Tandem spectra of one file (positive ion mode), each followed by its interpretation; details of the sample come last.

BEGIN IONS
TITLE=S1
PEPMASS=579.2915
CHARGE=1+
95.085 31 C7H11+
97.101 14 C7H13+
109.101 17 C8H13+
111.117 7 C8H15+
121.101 5 C9H13+
123.117 10 C9H15+
133.086 7
137.131 7
151.148 5 C11H19+
239.238 15 C16H31O+
255.054 4
267.267 4
301.141 100 C16H22NaO4+
579.283 6
END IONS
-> Tentative composition C32H44NaO8+. (p = 0.59). It comes off at 1922 s.

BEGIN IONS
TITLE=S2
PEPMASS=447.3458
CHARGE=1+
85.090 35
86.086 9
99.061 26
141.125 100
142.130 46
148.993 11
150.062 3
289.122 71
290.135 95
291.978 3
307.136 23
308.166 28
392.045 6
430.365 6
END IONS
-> Tentative composition C28H47O4+. A better scan would help confirm this. Much of the strong signal is not assigned to this ion. It comes off at 1919 s.

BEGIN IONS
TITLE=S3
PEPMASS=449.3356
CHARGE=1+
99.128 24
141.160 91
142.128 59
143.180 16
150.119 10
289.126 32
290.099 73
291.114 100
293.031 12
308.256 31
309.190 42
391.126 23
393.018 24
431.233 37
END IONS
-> Tentative composition C26H45N2O4+. A better scan would help confirm this. Much of the strong signal is not assigned to this ion. It comes off at 1893 s.

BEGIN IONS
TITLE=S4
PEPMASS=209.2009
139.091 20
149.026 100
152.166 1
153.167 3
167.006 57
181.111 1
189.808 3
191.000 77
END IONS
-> Tentative composition C13H25N2+. Possibly formed in the source. Much of the strong signal is not assigned to this ion. It comes off at 1933 s.

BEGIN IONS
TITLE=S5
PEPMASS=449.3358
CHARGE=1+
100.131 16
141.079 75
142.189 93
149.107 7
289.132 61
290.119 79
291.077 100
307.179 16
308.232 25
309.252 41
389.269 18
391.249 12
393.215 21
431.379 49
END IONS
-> Tentative composition C26H45N2O4+. A better scan would help confirm this. Much of the strong signal is not assigned to this ion. It comes off at 1939 s.

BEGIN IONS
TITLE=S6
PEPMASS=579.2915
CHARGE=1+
95.085 42 C7H11+
97.101 20 C7H13+
109.101 30 C8H13+
111.117 9 C8H15+
121.101 7 C9H13+
123.117 14 C9H15+
133.086 7
135.117 9 C10H15+
137.133 7 C10H17+
149.130 5
151.145 6
239.236 13 C16H31O+
267.269 6
301.141 100 C16H22NaO4+
END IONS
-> Tentative composition C32H44NaO8+. (p = 0.59). It comes off at 1864 s.

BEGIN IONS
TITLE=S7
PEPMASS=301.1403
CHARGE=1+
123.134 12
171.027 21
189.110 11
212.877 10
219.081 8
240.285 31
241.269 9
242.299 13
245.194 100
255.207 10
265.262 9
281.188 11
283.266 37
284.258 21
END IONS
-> Tentative composition C16H22NaO4+. A better scan would help confirm this. It comes off at 1909 s.

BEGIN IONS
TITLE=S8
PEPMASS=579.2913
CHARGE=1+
95.085 30 C7H11+
97.101 21 C7H13+
109.101 22 C8H13+
111.117 8 C8H15+
121.101 8 C9H13+
123.116 17 C9H15+
135.117 5 C10H15+
136.118 6
137.132 10 C10H17+
149.133 5 C11H17+
239.237 6 C16H31O+
301.140 100 C16H22NaO4+
453.224 5 C25H34NaO6+
579.286 11 precursor
END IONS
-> Tentative composition C32H44NaO8+. (p = 0.59). It comes off at 1887 s.

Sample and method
Sample origin: Homo sapiens
Material: plasma
Extract: modified Folch chloroform/methanol
Method: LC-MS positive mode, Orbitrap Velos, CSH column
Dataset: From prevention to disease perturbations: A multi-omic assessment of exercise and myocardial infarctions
